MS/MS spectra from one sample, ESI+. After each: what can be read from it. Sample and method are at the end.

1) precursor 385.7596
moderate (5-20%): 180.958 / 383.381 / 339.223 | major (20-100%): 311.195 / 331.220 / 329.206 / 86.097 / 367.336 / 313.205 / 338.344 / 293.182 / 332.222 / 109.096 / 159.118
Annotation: Low-mass fragments fit 159.118 C12H15+, 86.097 C5H12N+. Observed at 7.8 min.

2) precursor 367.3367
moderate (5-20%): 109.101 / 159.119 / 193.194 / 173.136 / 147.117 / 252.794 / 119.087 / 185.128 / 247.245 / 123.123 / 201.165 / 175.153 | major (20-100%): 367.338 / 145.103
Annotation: Ion formula probably C27H43+. Observed at 7.8 min.

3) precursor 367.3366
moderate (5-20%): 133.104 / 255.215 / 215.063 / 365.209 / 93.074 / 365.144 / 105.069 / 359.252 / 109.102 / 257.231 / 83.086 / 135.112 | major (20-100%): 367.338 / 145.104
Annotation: Ion formula probably C27H43+. Observed at 7.8 min.

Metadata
Organism: Mus musculus
MS platform: maXis
Material: fetal brain
Treatment: saline, Streptococcus
Study: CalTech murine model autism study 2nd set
